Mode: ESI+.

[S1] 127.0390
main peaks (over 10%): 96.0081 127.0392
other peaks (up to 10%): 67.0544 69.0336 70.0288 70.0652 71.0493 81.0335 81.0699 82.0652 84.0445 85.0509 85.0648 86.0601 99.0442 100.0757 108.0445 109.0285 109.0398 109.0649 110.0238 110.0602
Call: Neutral losses: H2O to 109.0285, CO to 99.0442, CH2O2 to 81.0335. Small ions: 109.0285 C6H5O2+, 99.0442 C5H7O2+, 96.0081 C4H2NO2+, 81.0335 C5H5O+, 71.0493 C4H7O+, 70.0288 C3H4NO+, 69.0336 C4H5O+, 67.0544 C5H7+. Formula: undetermined. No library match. tR 0.4 min.

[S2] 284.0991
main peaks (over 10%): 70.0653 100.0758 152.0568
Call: Tentatively Guanosine, Nc1nc2c(ncn2C2OC(CO)C(O)C2O)c(=O)[nH]1 (C10H13N5O5, [M+H]+). Likely class: Purine nucleosides. tR 0.4 min.
Structure candidates for C10H13N5O5 [M+H]+, most likely first: Guanosine, Nc1nc2c(ncn2C2OC(CO)C(O)C2O)c(=O)[nH]1 (0.64) | something else (0.36)
Peak formulas, by exact mass: 70.0653 C4H8N+ | 100.0758 C5H10NO+ | 152.0568 C5H6N5O+

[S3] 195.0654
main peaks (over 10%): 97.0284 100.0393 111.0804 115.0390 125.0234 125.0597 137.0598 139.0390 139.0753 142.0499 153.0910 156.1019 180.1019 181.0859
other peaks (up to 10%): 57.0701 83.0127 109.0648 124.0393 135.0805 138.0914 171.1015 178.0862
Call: Ion C10H11O4+, likely [M+H]+ of C10H10O4; structure open. Some main peaks are unassigned, so the spectrum may be mixed. tR 0.4 min.

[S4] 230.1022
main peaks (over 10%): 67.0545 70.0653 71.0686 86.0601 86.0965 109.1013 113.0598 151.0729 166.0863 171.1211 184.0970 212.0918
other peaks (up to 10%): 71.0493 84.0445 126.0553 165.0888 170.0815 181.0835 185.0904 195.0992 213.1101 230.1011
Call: Ion C10H16NO5+, likely [M+H]+ of C10H15NO5; structure open. Likely class: Carboxylic acids and derivatives. tR 0.5 min.
Peak formulas, by exact mass: 67.0545 C5H7+ | 70.0653 C4H8N+ | 71.0493 C4H7O+ | 84.0445 C4H6NO+ | 86.0601 C4H8NO+ | 86.0965 C5H12N+ | 109.1013 C8H13+ | 113.0598 C6H9O2+ | 126.0553 C6H8NO2+ | 166.0863 C9H12NO2+ (loss of CH2O2 + H2O) | 170.0815 C8H12NO3+ (loss of C2H4O2) | 184.0970 C9H14NO3+ (loss of CH2O2) | 212.0918 C10H14NO4+ (loss of H2O) | 230.1011 C10H16NO5+ (precursor)

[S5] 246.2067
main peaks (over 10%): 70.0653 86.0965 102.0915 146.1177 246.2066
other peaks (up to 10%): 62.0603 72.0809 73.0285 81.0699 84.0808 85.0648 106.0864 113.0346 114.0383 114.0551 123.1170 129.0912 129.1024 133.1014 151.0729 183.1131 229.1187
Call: Tentative composition C13H28NO3+. tR 0.4 min.
Structure candidates for C13H27NO3 [M+H]+, most likely first: CC1(C)CC(O)CC(C)(C)N1CCOCCO (in silico) (0.07) | CC(C)(O)CON1C(C)(C)CC(O)CC1(C)C (0.04) | something else (0.89)
Peak formulas, by exact mass: 62.0603 C2H8NO+ | 70.0653 C4H8N+ | 72.0809 C4H10N+ | 73.0285 C3H5O2+ | 81.0699 C6H9+ | 84.0808 C5H10N+ | 85.0648 C5H9O+ | 86.0965 C5H12N+ | 102.0915 C5H12NO+ | 106.0864 C4H12NO2+ | 114.0551 C5H8NO2+ | 123.1170 C9H15+ | 129.0912 C7H13O2+ | 133.1014 C10H13+ | 146.1177 C7H16NO2+ | 246.2066 C13H28NO3+ (precursor)

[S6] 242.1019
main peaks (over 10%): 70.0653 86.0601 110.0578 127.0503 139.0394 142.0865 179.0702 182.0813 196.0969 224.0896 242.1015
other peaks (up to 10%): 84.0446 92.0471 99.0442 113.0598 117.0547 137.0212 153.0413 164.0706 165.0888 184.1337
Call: Neutral losses: CH2O2 to 196.0969, C2H4O2 to 182.0813. Tentative formulas, best first: C11H16NO5+ 0.85. Top candidate: [M+H]+ of C11H15NO5. Under C11H16NO5+: main product ions: 196.0969 C10H14NO3+, 182.0813 C9H12NO3+, 179.0702 C10H11O3+, 164.0706 C9H10NO2+, 142.0865 C7H12NO2+, 139.0394 C7H7O3+, 117.0547 C5H9O3+, 113.0598 C6H9O2+, 99.0442 C5H7O2+, 86.0601 C4H8NO+, 84.0446 C4H6NO+, 70.0653 C4H8N+. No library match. tR 0.5 min.

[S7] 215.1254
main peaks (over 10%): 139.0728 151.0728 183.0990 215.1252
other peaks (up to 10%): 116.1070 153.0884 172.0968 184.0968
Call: Tentatively 2-N,4-N-bis(methoxymethyl)-1,3,5-triazine-2,4,6-triamine, COCNc1nc(N)nc(NCOC)n1 (C7H14N6O2, [M+H]+). Likely class: Triazines. tR 0.4 min.
Structure candidates for C7H14N6O2 [M+H]+, most likely first: 2-N,4-N-bis(methoxymethyl)-1,3,5-triazine-2,4,6-triamine, COCNc1nc(N)nc(NCOC)n1 (0.67) | 2-N,2-N-bis(methoxymethyl)-1,3,5-triazine-2,4,6-triamine, COCN(COC)c1nc(N)nc(N)n1 (0.10) | something else (0.23)
Peak formulas, by exact mass: 183.0990 C6H11N6O+ (loss of CH4O) | 215.1252 C7H15N6O2+ (precursor)

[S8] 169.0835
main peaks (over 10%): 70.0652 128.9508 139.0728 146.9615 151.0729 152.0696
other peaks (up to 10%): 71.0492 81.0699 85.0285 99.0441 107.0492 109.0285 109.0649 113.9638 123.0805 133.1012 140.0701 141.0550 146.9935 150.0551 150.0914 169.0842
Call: Tentative composition C5H9N6O+. This ion alone may not settle the call. tR 0.4 min.

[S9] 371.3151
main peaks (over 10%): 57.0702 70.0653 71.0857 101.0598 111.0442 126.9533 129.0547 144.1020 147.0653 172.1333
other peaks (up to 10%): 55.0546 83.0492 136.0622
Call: Small ions: 147.0653 C6H11O4+, 144.1020 C7H14NO2+, 136.0622 C5H6N5+, 129.0547 C6H9O3+, 111.0442 C6H7O2+, 101.0598 C5H9O2+, 83.0492 C5H7O+, 71.0857 C5H11+, 70.0653 C4H8N+, 57.0702 C4H9+, 55.0546 C4H7+. Often a marker: 70.0653 (proline immonium); isomers are possible. Formula: undetermined. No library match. tR 0.4 min.

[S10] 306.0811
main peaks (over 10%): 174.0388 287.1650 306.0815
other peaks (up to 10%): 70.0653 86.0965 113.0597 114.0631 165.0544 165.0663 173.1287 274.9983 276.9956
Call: [M+Na]+ of C10H13N5O5; probably Guanosine, Nc1nc2c(ncn2C2OC(CO)C(O)C2O)c(=O)[nH]1 or a near isomer. Likely class: Purine nucleosides. tR 0.4 min.
Structure candidates for C10H13N5O5 [M+Na]+, most likely first: Guanosine, Nc1nc2c(ncn2C2OC(CO)C(O)C2O)c(=O)[nH]1 (0.36) | something else (0.64)
Peak formulas, by exact mass: 70.0653 C4H8N+ | 113.0597 C6H9O2+ | 165.0663 C8H9N2O2+ | 174.0388 C5H5N5NaO+ | 306.0815 C10H13N5NaO5+ (precursor)

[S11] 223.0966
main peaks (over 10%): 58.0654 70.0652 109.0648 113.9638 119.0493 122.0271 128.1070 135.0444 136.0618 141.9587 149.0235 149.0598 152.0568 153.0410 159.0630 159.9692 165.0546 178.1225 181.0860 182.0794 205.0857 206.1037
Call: Neutral losses: H2O to 205.0857, C2H2O to 181.0860. Small ions: 109.0648 C7H9O+, 70.0652 C4H8N+, 58.0654 C3H8N+. Often a marker: 70.0652 (proline immonium); isomers are possible. Formula: undetermined. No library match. tR 0.4 min.

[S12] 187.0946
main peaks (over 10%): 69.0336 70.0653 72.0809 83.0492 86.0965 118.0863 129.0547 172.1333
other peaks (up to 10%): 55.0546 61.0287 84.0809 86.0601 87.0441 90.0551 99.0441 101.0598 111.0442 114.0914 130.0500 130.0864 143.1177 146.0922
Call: Small ions: 130.0864 C6H12NO2+, 129.0547 C6H9O3+, 118.0863 C5H12NO2+, 114.0914 C6H12NO+, 111.0442 C6H7O2+, 101.0598 C5H9O2+, 99.0441 C5H7O2+, 87.0441 C4H7O2+, 83.0492 C5H7O+, 70.0653 C4H8N+. Often a marker: 70.0653 (proline immonium); isomers are possible. Formula: undetermined. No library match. tR 0.4 min.

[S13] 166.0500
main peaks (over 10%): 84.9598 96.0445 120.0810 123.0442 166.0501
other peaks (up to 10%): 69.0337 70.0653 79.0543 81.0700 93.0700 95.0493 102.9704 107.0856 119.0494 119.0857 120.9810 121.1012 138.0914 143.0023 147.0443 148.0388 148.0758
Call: Ion formula C8H8NO3+; adduct and structure open. This scan alone may not settle the call. tR 0.4 min.

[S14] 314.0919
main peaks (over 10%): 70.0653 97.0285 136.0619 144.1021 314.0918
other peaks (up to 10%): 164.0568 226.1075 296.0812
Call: Tentatively 5'-Deoxy-5'-(methylsulfinyl)adenosine, C[S+]([O-])CC1OC(n2cnc3c(N)ncnc32)C(O)C1O (C11H15N5O4S, [M+H]+). Likely class: 5'-deoxyribonucleosides. tR 0.4 min.
Structure candidates for C11H15N5O4S [M+H]+, most likely first: 5'-Deoxy-5'-(methylsulfinyl)adenosine, C[S+]([O-])CC1OC(n2cnc3c(N)ncnc32)C(O)C1O (0.69) | something else (0.31)
Peak formulas, by exact mass: 70.0653 C4H8N+ | 97.0285 C5H5O2+ | 136.0619 C5H6N5+ | 144.1021 C7H14NO2+ | 164.0568 C6H6N5O+ | 296.0812 C11H14N5O3S+ (loss of H2O) | 314.0918 C11H16N5O4S+ (precursor)

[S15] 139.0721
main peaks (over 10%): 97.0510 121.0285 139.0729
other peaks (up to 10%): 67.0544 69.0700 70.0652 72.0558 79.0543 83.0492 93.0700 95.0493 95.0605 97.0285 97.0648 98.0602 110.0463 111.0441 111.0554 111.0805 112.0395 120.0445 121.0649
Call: Tentative composition C4H7N6+. This scan alone may not settle the call. tR 0.5 min.

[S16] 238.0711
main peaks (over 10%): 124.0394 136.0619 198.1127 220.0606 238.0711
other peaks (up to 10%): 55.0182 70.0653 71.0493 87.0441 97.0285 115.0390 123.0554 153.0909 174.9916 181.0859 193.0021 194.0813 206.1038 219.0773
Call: Neutral losses: H2O to 220.0606, CO2 to 194.0813. Small ions: 136.0619 C5H6N5+, 124.0394 C6H6NO2+, 115.0390 C5H7O3+, 87.0441 C4H7O2+, 71.0493 C4H7O+, 70.0653 C4H8N+, 55.0182 C3H3O+. Often a marker: 136.0619 (protonated adenine); isomers are possible. Formula: undetermined. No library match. tR 0.3 min.

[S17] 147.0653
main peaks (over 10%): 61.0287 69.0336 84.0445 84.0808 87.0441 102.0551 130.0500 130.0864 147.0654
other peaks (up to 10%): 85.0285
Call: Neutral losses: C2H4O2 to 87.0441. Small ions: 102.0551 C4H8NO2+, 87.0441 C4H7O2+, 85.0285 C4H5O2+, 84.0808 C5H10N+, 84.0445 C4H6NO+, 69.0336 C4H5O+, 61.0287 C2H5O2+. Often a marker: 84.0808 (lysine or pipecolate immonium), 84.0445 (glutamate or glutamine fragment); isomers are possible. Formula: undetermined. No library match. tR 0.3 min.

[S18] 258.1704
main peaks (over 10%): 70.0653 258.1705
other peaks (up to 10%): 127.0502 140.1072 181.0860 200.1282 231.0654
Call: Tentative composition C13H24NO4+. tR 0.4 min.
Peak formulas, by exact mass: 70.0653 C4H8N+ | 140.1072 C8H14NO+ | 181.0860 C10H13O3+ (loss of C3H11NO) | 200.1282 C10H18NO3+ (loss of C3H6O) | 258.1705 C13H24NO4+ (precursor)

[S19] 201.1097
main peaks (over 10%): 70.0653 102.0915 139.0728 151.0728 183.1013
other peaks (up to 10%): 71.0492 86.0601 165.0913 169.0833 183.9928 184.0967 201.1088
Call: Ion C6H13N6O2+, likely [M+H]+ of C6H12N6O2; structure open. This scan alone may not settle the call. tR 0.4 min.
Structure candidates for C6H12N6O2 [M+H]+, most likely first: COCNc1nc(N)nc(NCO)n1 (0.17) | something else (0.83)

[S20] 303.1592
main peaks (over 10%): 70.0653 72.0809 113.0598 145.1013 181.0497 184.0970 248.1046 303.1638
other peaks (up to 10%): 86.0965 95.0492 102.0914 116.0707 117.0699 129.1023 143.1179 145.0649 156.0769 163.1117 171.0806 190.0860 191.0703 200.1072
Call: Small ions: 163.1117 C11H15O+, 156.0769 C6H10N3O2+, 145.1013 C11H13+, 143.1179 C7H15N2O+, 129.1023 C6H13N2O+, 117.0699 C9H9+, 116.0707 C5H10NO2+, 113.0598 C6H9O2+, 102.0914 C5H12NO+, 95.0492 C6H7O+, 86.0965 C5H12N+, 72.0809 C4H10N+, 70.0653 C4H8N+. Often a marker: 70.0653 (proline immonium); isomers are possible. Formula: undetermined. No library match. tR 0.4 min.

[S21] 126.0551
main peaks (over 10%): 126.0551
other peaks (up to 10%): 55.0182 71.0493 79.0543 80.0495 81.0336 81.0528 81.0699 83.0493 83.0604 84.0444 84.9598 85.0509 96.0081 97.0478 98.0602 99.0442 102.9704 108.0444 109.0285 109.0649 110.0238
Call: Ion C6H8NO2+, likely [M+H]+ of C6H7NO2; structure open. tR 0.3 min.
Peak formulas, by exact mass: 55.0182 C3H3O+ (loss of C3H5NO) | 71.0493 C4H7O+ (loss of C2HNO) | 80.0495 C5H6N+ (loss of CH2O2) | 81.0336 C5H5O+ (loss of CH3NO) | 83.0493 C5H7O+ (loss of HNCO) | 84.0444 C4H6NO+ (loss of C2H2O) | 96.0081 C4H2NO2+ (loss of C2H6) | 98.0602 C5H8NO+ (loss of CO) | 99.0442 C5H7O2+ (loss of HCN) | 108.0444 C6H6NO+ (loss of H2O) | 109.0285 C6H5O2+ (loss of NH3) | 110.0238 C5H4NO2+ (loss of CH4) | 126.0551 C6H8NO2+ (precursor)

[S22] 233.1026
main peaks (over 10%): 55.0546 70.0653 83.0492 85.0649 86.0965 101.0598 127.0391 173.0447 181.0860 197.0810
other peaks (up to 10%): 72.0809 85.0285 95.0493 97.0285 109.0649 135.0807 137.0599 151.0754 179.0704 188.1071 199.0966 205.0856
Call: Neutral losses: 2 H2O to 197.0810, C5H8O4 to 101.0598. Small ions: 173.0447 C7H9O5+, 127.0391 C6H7O3+, 109.0649 C7H9O+, 101.0598 C5H9O2+, 97.0285 C5H5O2+, 95.0493 C6H7O+, 86.0965 C5H12N+, 85.0649 C5H9O+, 85.0285 C4H5O2+, 83.0492 C5H7O+, 72.0809 C4H10N+, 70.0653 C4H8N+, 55.0546 C4H7+. Often a marker: 86.0965 (leucine or isoleucine immonium), 70.0653 (proline immonium); isomers are possible. Formula: undetermined. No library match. tR 0.4 min.

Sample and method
Organism listed for the study: Alternaria
Mass spectrometer: Q Exactive
Method: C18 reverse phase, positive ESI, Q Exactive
Time: 3 weeks
Extract: ethyl acetate
Material: fungal culture extract
Dataset: Chemical and Genetic Fungal Diversity
Tags: LCMS, ALTERNARIA
Repository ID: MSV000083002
